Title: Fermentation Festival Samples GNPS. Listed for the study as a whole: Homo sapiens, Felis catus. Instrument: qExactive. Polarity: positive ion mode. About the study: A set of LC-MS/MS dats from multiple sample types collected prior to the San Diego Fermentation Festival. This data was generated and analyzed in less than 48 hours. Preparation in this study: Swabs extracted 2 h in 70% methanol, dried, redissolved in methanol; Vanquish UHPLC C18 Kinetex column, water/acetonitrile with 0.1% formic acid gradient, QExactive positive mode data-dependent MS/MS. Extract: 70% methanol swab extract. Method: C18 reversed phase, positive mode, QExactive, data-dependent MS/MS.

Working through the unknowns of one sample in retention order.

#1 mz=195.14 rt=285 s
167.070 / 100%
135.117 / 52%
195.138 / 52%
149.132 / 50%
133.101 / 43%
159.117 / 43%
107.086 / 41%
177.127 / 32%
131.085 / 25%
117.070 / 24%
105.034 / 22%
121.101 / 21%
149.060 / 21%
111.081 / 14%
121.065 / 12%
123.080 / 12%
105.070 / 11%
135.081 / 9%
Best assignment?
By mass alone: 135.081 C9H11O+, 121.065 C8H9O+, 111.081 C7H11O+, 107.086 C8H11+, 105.070 C8H9+.

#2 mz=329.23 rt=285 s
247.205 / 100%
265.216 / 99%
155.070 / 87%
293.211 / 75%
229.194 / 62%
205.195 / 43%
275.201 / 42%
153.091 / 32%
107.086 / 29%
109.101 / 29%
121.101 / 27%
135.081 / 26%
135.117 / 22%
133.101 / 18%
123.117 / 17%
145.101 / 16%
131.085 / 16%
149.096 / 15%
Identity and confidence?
By mass alone: 145.101 C11H13+, 135.117 C10H15+, 133.101 C10H13+, 131.085 C10H11+, 123.117 C9H15+, 121.101 C9H13+, 109.101 C8H13+, 107.086 C8H11+.

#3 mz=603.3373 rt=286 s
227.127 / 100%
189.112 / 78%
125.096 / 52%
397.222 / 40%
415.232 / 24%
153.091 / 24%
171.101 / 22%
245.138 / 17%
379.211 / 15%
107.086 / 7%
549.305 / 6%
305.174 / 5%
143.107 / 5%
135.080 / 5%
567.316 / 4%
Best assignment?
By mass alone: 125.096 C8H13O+, 107.086 C8H11+.

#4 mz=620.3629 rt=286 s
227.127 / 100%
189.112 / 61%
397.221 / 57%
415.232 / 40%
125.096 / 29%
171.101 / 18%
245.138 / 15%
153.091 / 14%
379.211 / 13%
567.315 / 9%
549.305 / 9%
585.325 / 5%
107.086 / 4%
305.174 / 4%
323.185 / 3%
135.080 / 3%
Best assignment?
By mass alone: 125.096 C8H13O+.

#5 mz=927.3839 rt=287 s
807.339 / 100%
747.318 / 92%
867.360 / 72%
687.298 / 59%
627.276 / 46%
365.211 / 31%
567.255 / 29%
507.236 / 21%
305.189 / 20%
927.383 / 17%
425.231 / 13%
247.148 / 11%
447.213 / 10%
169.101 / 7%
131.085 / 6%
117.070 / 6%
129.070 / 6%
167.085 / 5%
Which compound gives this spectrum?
By mass alone: 169.101 C13H13+, 131.085 C10H11+, 129.070 C10H9+, 117.070 C9H9+.

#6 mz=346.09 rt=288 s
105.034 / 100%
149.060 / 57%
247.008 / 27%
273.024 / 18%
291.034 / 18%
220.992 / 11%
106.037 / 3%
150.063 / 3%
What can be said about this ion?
Unassigned.

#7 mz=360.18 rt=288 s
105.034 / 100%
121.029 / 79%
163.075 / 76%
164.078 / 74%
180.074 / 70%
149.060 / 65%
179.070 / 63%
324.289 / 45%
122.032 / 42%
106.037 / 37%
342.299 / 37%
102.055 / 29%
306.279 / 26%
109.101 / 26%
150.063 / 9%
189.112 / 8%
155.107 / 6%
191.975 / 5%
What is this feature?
By mass alone: 155.107 C9H15O2+, 109.101 C8H13+, 102.055 C4H8NO2+.

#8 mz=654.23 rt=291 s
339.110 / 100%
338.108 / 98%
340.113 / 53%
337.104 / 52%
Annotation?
Not annotated.

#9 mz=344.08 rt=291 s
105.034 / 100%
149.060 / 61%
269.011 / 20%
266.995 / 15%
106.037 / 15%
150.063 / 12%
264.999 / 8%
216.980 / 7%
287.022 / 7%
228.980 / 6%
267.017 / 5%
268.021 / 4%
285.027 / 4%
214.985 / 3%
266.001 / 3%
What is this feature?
Reads as calcium adduct ion (CaC10H24O8S+).

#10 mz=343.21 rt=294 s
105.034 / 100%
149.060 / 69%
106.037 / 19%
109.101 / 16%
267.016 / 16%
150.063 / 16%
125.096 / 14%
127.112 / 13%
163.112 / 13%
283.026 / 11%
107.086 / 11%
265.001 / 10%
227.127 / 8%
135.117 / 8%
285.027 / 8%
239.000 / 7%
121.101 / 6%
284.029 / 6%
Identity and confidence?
By mass alone: 163.112 C11H15O+, 135.117 C10H15+, 127.112 C8H15O+, 125.096 C8H13O+, 121.101 C9H13+, 109.101 C8H13+, 107.086 C8H11+.

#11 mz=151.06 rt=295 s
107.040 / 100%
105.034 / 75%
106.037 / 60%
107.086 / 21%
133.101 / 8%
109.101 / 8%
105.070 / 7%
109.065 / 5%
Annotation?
No annotation.

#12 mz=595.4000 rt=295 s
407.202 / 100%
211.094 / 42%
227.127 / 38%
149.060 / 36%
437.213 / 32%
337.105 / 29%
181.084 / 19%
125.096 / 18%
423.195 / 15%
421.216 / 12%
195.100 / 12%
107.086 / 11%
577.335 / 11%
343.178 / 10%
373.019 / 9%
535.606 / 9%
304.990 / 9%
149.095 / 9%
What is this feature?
By mass alone: 125.096 C8H13O+, 107.086 C8H11+.

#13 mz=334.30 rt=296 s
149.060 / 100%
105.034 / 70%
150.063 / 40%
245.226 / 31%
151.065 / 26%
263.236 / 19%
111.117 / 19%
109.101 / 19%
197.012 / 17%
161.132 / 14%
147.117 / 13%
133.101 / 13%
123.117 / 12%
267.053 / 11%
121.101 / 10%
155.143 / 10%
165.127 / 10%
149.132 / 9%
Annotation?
By mass alone: 133.101 C10H13+, 123.117 C9H15+, 121.101 C9H13+, 111.117 C8H15+, 109.101 C8H13+.

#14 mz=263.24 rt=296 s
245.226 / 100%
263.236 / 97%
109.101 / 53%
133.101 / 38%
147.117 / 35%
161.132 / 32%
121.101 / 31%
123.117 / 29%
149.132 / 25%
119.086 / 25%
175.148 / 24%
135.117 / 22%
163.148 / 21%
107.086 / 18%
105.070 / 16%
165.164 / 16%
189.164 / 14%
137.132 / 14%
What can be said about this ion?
Unknown.

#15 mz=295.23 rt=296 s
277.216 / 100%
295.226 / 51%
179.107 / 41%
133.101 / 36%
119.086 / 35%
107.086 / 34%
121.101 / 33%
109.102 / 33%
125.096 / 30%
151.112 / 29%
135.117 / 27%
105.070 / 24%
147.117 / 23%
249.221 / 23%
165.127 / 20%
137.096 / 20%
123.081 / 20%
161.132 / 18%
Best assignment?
No confident match or formula.

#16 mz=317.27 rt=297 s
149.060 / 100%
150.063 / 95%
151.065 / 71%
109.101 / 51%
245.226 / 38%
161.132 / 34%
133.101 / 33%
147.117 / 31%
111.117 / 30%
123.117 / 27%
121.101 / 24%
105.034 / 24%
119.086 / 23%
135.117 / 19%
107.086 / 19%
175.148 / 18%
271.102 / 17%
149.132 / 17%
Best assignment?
By mass alone: 111.117 C8H15+, 109.101 C8H13+, 107.086 C8H11+.

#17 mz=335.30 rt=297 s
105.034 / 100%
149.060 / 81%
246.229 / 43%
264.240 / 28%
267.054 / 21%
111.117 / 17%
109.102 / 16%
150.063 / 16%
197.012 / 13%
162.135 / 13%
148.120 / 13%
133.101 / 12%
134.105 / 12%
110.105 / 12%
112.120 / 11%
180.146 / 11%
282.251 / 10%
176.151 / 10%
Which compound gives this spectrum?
By mass alone: 133.101 C10H13+, 111.117 C8H15+, 109.102 C8H13+.

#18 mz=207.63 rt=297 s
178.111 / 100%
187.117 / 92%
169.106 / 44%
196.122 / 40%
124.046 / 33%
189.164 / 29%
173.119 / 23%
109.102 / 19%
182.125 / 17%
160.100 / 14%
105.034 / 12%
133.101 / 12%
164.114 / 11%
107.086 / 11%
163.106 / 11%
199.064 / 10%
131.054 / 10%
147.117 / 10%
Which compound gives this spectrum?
No annotation.

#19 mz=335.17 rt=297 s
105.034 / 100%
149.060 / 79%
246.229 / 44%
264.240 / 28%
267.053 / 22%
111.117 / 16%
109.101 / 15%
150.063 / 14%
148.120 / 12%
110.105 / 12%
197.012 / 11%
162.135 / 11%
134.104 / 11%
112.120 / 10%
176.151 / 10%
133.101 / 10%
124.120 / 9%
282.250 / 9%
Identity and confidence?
By mass alone: 133.101 C10H13+, 111.117 C8H15+, 109.101 C8H13+.

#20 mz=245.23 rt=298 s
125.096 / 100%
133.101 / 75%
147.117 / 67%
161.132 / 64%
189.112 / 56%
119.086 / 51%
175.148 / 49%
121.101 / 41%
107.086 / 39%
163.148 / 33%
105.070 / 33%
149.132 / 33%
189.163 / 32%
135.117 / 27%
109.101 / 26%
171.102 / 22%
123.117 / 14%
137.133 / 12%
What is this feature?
Unknown.

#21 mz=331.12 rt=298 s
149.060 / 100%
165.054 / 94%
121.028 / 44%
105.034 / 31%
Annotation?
Unknown.

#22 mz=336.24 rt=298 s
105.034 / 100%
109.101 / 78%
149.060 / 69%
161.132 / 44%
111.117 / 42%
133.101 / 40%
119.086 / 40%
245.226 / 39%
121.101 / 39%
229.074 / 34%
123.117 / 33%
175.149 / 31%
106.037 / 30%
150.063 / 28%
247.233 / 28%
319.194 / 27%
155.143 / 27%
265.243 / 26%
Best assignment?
By mass alone: 161.132 C12H17+, 133.101 C10H13+, 123.117 C9H15+, 121.101 C9H13+, 119.086 C9H11+, 111.117 C8H15+, 109.101 C8H13+.

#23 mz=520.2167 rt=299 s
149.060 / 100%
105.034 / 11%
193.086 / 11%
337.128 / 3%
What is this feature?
Unassigned.

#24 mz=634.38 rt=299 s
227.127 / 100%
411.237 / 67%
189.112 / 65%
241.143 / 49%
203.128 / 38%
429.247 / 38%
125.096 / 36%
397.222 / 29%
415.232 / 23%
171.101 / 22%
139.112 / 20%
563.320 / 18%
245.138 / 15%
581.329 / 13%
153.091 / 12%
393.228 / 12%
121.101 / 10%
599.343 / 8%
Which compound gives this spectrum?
By mass alone: 139.112 C9H15O+, 125.096 C8H13O+, 121.101 C9H13+.

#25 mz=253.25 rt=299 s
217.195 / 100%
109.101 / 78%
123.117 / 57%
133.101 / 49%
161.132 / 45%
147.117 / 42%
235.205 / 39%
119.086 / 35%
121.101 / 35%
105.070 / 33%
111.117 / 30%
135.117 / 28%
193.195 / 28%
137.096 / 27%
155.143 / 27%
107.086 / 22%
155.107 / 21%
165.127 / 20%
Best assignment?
No annotation.
